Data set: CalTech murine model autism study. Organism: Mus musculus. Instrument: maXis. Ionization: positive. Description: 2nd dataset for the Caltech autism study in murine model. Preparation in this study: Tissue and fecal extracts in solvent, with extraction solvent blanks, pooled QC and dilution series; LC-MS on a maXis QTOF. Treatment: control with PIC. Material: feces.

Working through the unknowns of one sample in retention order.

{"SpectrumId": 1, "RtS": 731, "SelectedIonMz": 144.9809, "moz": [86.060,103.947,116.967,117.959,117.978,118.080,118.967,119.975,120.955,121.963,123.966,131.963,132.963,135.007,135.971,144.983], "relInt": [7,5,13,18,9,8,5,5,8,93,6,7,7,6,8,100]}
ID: Likely inorganic or metal-containing ion. Confidence 0.80.

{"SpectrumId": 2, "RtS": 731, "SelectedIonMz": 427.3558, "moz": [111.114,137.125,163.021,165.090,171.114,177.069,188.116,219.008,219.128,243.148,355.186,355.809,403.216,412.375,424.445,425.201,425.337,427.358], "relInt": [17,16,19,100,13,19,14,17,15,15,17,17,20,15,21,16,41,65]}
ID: Ion formula probably C29H47O2+. Much of the strong signal is not assigned to this ion.

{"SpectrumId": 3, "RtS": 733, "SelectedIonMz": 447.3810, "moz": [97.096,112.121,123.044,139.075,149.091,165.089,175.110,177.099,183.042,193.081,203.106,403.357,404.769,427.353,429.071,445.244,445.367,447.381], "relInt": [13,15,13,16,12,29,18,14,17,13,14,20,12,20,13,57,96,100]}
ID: Ion formula probably C29H51O3+. This scan alone may not settle the call.

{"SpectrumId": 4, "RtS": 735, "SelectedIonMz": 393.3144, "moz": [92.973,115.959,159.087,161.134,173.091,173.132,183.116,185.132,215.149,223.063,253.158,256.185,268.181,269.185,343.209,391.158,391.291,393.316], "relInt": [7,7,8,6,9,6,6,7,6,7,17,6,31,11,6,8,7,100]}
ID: Ion formula probably C28H41O+.

{"SpectrumId": 5, "RtS": 735, "SelectedIonMz": 671.5249, "moz": [147.117,159.116,207.134,281.249,283.263,337.251,339.271,353.244,355.263,357.277,358.285,371.259,373.272,389.266,391.284,669.430,669.514,669.924], "relInt": [9,11,12,10,18,9,9,10,34,100,17,9,39,39,12,29,11,10], "ann": ["C11H15+","C12H15+","","","C18H35O2+","C24H33O+","","C24H33O2+","C24H35O2+","C24H37O2+","C24H38O2+•","","C24H37O3+","C24H37O4+","C24H39O4+","","",""]}
ID: Ion formula probably C42H71O6+. Confidence 0.85.

{"SpectrumId": 6, "RtS": 736, "SelectedIonMz": 675.5566, "moz": [159.118,217.195,229.198,247.170,265.246,283.264,311.273,339.265,356.266,357.278,358.279,375.283,376.290,673.487], "relInt": [5,4,4,4,5,16,5,10,5,100,28,10,4,5], "ann": ["","C16H25+","","","","","C23H35+","C24H35O+","","C24H37O2+","","","",""]}
ID: C42H75O6+; most likely C42H74O6 as [M+H]+. No structure assigned. This scan alone may not settle the call. Confidence 0.74.
Possible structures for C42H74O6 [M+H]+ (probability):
- CCCCCCC(O)CCCCCCCCCCC(=O)OC1CCC2(C)C(CCC3C2CC(O)C2(C)C(C(C)CCC(=O)O)CCC32)C1 (in silico) 6%
- CCCCCCC(O)CCCCCCCCCCC(=O)OC1CCC2(C)C(C1)CC(O)C1C2CCC2(C)C(C(C)CCC(=O)O)CCC12 (in silico) 4%
- not listed 90%

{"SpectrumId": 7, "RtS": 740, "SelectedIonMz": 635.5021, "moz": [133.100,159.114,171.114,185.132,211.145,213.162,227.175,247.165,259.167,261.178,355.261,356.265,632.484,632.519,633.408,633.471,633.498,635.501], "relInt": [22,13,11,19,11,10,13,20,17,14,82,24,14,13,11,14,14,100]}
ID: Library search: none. Formula: undetermined.

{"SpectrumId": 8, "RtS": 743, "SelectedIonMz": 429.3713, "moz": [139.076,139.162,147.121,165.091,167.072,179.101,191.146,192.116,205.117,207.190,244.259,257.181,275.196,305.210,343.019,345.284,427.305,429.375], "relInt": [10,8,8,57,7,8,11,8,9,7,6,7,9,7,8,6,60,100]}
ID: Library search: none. Formula: undetermined. Low-mass fragments fit 165.091 C10H13O2+.

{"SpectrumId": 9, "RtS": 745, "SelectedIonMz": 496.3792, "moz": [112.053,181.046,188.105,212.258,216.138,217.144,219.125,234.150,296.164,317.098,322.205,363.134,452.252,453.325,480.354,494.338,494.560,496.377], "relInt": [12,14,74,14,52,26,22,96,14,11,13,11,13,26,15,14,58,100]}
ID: Ion formula probably C32H50NO3+. This scan alone may not settle the call.

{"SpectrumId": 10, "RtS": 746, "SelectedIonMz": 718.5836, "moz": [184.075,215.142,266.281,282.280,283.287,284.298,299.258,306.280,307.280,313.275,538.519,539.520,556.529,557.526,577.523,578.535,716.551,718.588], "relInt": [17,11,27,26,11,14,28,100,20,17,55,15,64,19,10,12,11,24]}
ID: Ion formula C40H80NO9+; adduct and structure open.

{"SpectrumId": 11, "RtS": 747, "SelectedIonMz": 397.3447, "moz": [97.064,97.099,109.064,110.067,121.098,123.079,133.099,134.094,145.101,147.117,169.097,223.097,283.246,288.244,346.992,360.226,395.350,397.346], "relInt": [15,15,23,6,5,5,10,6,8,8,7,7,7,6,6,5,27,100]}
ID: Ion formula probably C28H45O+.

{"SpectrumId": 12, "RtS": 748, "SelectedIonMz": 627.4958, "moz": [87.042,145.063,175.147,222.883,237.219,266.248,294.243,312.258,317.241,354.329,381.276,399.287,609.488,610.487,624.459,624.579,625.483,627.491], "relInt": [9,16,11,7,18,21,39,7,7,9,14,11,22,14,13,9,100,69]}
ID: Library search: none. Formula: undetermined.

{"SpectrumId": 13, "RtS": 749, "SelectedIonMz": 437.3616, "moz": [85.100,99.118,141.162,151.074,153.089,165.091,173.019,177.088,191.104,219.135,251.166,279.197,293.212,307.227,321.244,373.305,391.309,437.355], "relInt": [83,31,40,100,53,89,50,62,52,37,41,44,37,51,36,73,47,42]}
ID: Ion formula probably C27H49O4+. Much of the strong signal is not assigned to this ion.

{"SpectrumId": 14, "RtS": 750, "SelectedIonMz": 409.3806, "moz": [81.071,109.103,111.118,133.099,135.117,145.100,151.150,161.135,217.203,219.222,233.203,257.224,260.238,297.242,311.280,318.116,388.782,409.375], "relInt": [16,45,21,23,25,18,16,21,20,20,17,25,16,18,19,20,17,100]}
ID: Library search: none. Formula: undetermined. Low-mass fragments fit 145.100 C11H13+, 135.117 C10H15+.

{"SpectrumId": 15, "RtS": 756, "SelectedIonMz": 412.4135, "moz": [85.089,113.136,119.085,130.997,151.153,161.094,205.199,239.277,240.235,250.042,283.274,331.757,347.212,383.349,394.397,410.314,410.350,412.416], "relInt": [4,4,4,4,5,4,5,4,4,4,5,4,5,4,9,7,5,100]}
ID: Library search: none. Formula: undetermined. Low-mass fragments fit 119.085 C9H11+.

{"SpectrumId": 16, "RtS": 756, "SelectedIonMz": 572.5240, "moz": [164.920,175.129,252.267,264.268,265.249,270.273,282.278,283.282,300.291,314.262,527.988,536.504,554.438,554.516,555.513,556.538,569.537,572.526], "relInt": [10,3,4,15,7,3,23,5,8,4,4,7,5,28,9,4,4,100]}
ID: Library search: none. Formula: undetermined. Mass differences fit 2 H2O to 536.504.

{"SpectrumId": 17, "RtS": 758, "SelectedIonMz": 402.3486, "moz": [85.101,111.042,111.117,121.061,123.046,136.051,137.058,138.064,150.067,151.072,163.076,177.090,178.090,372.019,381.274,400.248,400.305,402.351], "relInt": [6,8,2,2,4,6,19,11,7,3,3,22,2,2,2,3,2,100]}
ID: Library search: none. Formula: undetermined. Low-mass fragments fit 111.117 C8H15+, 85.101 C6H13+.

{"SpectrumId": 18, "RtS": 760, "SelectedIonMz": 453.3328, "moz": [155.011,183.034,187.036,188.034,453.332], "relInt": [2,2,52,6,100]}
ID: Ion formula probably C30H45O3+. This scan alone may not settle the call.

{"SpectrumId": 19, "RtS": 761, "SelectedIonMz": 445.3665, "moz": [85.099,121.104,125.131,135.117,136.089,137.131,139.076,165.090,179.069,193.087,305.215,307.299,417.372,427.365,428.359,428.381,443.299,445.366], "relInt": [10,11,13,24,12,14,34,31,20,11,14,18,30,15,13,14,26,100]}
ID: Ion formula probably C29H49O3+.

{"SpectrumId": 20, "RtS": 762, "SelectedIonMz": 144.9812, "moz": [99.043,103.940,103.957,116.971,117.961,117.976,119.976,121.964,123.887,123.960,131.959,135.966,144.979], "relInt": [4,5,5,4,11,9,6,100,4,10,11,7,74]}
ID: Likely inorganic or metal-containing ion. Confidence 0.80.

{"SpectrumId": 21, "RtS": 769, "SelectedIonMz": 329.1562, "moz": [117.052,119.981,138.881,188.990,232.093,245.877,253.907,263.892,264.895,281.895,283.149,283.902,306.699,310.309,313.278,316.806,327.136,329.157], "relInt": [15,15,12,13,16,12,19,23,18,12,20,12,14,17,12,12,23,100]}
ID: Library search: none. Formula: undetermined. Mass differences fit CH2O2 to 283.149.

{"SpectrumId": 22, "RtS": 774, "SelectedIonMz": 411.3608, "moz": [81.069,83.084,97.063,98.072,109.064,109.101,123.079,137.131,149.134,159.118,161.132,175.148,177.132,203.176,253.192,299.242,313.252,411.360], "relInt": [2,2,6,2,14,2,2,2,2,2,2,2,2,2,3,3,5,100], "ann": ["C6H9+","","","","C7H9O+","C8H13+","C8H11O+","C10H17+","","","C12H17+","C13H19+","","","","","C22H33O+ (loss of C7H14)","precursor"]}
ID: Ion formula probably C29H47O+. Confidence 0.83.
Possible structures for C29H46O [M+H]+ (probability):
- C=C(CCC(C)C1CCC2C3CCC4=CC(=O)CCC4(C)C3CCC12C)C(C)(C)C 8%
- Stigmasta-4,22-dien-3-one, CCC(C=CC(C)C1CCC2C3CCC4=CC(=O)CCC4(C)C3CCC12C)C(C)C 8%
- CC(C)=C(C)CCC(C)C1CCC2C3C(C)CC4=CC(=O)CCC4(C)C3CCC12C 7%
- C=C(C)C(C)(C)CCC(C)C1CCC2C3CCC4=CC(=O)CCC4(C)C3CCC12C 6%
- C=C(CCC(C)C1CCC2C3CCC4=CC(=O)CCC4(C)C3CCC12C)C(C)CC 4%
- not listed 67%

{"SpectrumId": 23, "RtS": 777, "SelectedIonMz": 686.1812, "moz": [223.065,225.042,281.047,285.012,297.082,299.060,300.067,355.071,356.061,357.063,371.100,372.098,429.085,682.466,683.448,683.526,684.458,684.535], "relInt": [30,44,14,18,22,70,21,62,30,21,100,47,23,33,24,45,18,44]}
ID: Likely siloxane background ion. This scan alone may not settle the call. Confidence 0.93.

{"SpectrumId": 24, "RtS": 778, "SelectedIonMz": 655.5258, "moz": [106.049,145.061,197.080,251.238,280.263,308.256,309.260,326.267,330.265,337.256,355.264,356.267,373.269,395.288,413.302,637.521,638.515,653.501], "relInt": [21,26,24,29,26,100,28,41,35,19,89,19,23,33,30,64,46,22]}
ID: [M+H]+ of C37H70N2O7; probably NAGlySer 15:0/17:0, CCCCCCCCCCCCCCC(=O)OC(CCCCCCCC)CCCCCCCC(=O)NCC(=O)NC(CO)C(=O)O or a near isomer.

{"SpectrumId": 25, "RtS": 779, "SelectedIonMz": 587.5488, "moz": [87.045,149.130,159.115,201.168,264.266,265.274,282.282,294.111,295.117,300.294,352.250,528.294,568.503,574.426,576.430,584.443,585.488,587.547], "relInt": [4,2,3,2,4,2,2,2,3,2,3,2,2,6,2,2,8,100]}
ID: Ion formula C36H72N2NaO2+; adduct and structure open. Another ion of the same compound would help confirm this.
